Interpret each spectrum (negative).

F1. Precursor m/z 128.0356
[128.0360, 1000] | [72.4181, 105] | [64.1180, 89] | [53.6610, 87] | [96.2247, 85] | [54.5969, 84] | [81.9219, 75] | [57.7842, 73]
Ion formula C5H6NO3-; adduct and structure open. Possibly formed in the source. Retention 24.5 min. Collision energy 37.

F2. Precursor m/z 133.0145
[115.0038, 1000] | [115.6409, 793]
Ion formula C4H5O5-; adduct and structure open. This scan alone may not settle the call. Retention 24.8 min. Collision energy 37.
Peaks:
- 115.0038: C4H3O4- (H2O lost)

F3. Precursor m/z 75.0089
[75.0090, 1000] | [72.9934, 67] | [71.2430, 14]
Ion formula C2H3O3-; adduct and structure open. This scan alone may not settle the call. Retention 24.8 min. Collision energy 37.

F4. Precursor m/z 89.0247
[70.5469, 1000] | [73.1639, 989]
Ion formula C3H5O3-; adduct and structure open. This scan alone may not settle the call. Much of the strong signal is not assigned to this ion. Retention 24.7 min. Collision energy 37.

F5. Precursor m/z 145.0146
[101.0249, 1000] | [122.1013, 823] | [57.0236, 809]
Likely formula C5H6O5 ([M-H]-, ion C5H5O5-). Retention 24.9 min. Collision energy 37.

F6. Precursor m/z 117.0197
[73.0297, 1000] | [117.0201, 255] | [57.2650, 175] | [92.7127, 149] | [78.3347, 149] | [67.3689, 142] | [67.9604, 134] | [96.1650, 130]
Ion formula C4H5O4-; adduct and structure open. This scan alone may not settle the call. Retention 25.0 min. Collision energy 37.
Peaks:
- 117.0201: C4H5O4- precursor
- 73.0297: C3H5O2- (CO2 lost)

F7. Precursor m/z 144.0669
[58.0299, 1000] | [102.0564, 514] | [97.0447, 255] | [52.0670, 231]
Tentatively 4-acetamidobutanoate, CC(=O)NCCCC(=O)O or a related isomer (C6H11NO3, [M-H]-). Retention 25.0 min. Collision energy 37.
Peaks:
- 102.0564: C4H8NO2- (C2H2O lost)
- 58.0299: C2H4NO- (C4H6O2 lost)
Ranked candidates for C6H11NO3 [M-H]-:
- 4-acetamidobutanoate, CC(=O)NCCCC(=O)O (48%)
- 2-acetamidobutanoic acid, CCC(NC(C)=O)C(=O)O (13%)
- none of these (39%)

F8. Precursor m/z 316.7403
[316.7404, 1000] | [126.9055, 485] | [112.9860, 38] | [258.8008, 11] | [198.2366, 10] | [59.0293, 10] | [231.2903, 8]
Likely inorganic or metal-containing ion. Retention 24.8 min. Collision energy 37.

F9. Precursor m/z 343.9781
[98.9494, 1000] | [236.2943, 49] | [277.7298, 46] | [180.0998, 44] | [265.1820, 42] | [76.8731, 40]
Likely inorganic or metal-containing ion. Retention 24.5 min. Collision energy 37.

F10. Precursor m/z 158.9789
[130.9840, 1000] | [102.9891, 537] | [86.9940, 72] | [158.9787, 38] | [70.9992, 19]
Probably not a sample metabolite as such: magnesium adduct ion, MgC3H3O6-. Retention 24.8 min. Collision energy 37.

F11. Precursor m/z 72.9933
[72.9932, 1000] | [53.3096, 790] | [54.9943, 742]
Ion formula C2HO3-; adduct and structure open. Another ion of the same compound would help confirm this. Retention 24.8 min. Collision energy 37.

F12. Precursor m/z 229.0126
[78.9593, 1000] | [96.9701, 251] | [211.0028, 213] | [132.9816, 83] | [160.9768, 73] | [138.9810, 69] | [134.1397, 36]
Tentatively Ribose-5-phosphate, O=CC(O)C(O)C(O)COP(=O)(O)O (C5H11O8P, [M-H]-). Retention 24.7 min. Collision energy 37.
Peaks:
- 211.0028: C5H8O7P- (H2O lost)
- 138.9810: C2H4O5P- (C3H6O3 lost)
- 96.9701: H2O4P-
- 78.9593: O3P-
Ranked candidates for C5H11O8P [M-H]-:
- Ribose-5-phosphate, O=CC(O)C(O)C(O)COP(=O)(O)O (53%)
- Ribose 5-phosphate, O=P(O)(O)OCC1OC(O)C(O)C1O (8%)
- ribose 1-phosphate, O=P(O)(O)OC1OC(CO)C(O)C1O (6%)
- none of these (33%)

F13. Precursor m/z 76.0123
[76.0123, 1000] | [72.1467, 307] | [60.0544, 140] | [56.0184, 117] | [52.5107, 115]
Ion formula C2H3O3-; adduct and structure open. The selected precursor is its M+1 isotope peak. Retention 24.8 min. Collision energy 37.

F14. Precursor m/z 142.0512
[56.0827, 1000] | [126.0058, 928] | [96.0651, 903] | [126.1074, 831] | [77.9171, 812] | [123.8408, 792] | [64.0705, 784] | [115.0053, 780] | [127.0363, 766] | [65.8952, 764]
Ion formula probably C6H8NO3-. Much of the strong signal is not assigned to this ion. Retention 24.8 min. Collision energy 37.

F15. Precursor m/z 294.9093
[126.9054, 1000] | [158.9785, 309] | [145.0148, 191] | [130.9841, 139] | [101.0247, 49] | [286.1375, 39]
Likely inorganic or metal-containing ion. Retention 24.7 min. Collision energy 37.

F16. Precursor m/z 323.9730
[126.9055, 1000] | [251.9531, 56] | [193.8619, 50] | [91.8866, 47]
Likely inorganic or metal-containing ion. Retention 24.7 min. Collision energy 37.

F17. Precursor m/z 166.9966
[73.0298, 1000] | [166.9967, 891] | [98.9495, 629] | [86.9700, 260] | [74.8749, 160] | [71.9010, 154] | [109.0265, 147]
Ion formula C5H4NaO5-; adduct and structure open. Another ion of the same compound would help confirm this. Much of the strong signal is not assigned to this ion. Retention 24.6 min. Collision energy 37.

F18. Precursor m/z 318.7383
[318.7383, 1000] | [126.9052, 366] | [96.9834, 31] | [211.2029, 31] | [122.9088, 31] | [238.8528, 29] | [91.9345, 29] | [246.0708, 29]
Likely inorganic or metal-containing ion. Retention 24.6 min. Collision energy 37.

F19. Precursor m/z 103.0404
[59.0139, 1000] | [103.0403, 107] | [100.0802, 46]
Ion formula C4H7O3-; adduct and structure open. This scan alone may not settle the call. Retention 24.6 min. Collision energy 37.
Peaks:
- 103.0403: C4H7O3- precursor
- 59.0139: C2H3O2- (C2H4O lost)

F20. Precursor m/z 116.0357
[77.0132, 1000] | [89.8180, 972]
Ion formula probably C4H6NO3-. This scan alone may not settle the call. Retention 24.8 min. Collision energy 37.

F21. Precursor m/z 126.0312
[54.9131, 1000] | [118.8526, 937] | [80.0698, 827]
Ion formula probably C4H4N3O2-. Much of the strong signal is not assigned to this ion. The spectrum may be mixed. Retention 24.9 min. Collision energy 37.

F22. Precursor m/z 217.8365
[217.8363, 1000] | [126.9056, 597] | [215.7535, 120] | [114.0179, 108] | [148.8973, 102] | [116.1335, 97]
Likely inorganic or metal-containing ion. Retention 24.9 min. Collision energy 37.

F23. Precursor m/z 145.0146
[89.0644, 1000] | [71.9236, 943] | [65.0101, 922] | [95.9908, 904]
Ion formula C5H5O5-; adduct and structure open. Much of the strong signal is not assigned to this ion. Retention 24.5 min. Collision energy 37.

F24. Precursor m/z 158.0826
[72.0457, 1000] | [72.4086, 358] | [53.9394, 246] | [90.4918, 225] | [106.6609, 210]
Ion formula probably C7H12NO3-. This scan alone may not settle the call. Much of the strong signal is not assigned to this ion. Retention 24.8 min. Collision energy 37.

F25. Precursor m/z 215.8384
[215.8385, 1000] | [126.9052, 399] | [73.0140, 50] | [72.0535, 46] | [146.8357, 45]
Likely inorganic or metal-containing ion. Retention 24.5 min. Collision energy 37.

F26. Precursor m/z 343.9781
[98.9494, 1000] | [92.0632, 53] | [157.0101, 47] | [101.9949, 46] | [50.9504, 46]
Likely inorganic or metal-containing ion. Retention 24.9 min. Collision energy 37.

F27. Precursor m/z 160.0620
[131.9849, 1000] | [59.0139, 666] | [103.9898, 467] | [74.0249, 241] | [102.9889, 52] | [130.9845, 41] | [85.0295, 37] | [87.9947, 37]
Ion formula C6H10NO4-; adduct and structure open. Much of the strong signal is not assigned to this ion. The spectrum may be mixed. Retention 24.8 min. Collision energy 37.

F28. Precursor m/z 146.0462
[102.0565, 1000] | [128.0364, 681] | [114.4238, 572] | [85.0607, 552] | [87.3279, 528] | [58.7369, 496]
Likely formula C5H9NO4 ([M-H]-, ion C5H8NO4-). Much of the strong signal is not assigned to this ion. Retention 24.7 min. Collision energy 37.

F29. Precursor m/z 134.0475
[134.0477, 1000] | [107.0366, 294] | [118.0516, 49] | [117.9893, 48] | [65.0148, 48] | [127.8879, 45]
Likely Adenine, Nc1nc[nH]c2ncnc1-2 (C5H5N5, [M-H]-). Retention 24.8 min. Collision energy 37.
Peaks:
- 134.0477: C5H4N5- precursor
- 107.0366: C4H3N4- (HCN lost)
- 65.0148: C3HN2- (C2H3N3 lost)
Ranked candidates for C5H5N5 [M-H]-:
- Adenine, Nc1nc[nH]c2ncnc1-2 (90%)
- none of these (10%)

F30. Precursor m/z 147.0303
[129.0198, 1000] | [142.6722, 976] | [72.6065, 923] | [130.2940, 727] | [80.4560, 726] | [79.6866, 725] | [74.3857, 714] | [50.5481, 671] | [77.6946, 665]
Ion formula C5H7O5-; adduct and structure open. This scan alone may not settle the call. Much of the strong signal is not assigned to this ion. Retention 24.5 min. Collision energy 37.

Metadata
Species: Mus musculus
Instrument: Thermo Q Exactive Plus Orbitrap
Preparation in this study: Hepatocytes extracted on dry ice with 80:20 methanol:water, dried, reconstituted in acetonitrile:methanol:water; mixed mode HILICpak VT50 2D column, Q Exactive Plus, negative ESI, full MS 65-975 m/z.
Material: primary hepatocytes
Genotype: wild type
Time: 60 min after glutamine
Treatment: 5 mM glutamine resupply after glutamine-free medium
Sample: chromatography: Other; HILICpak VT50 2D column (150 mm x 2.0 mm, 5 µm particle size, Shodex, Japan)
Data set: GLS2KO vs WT mouse hepatocytes
Repository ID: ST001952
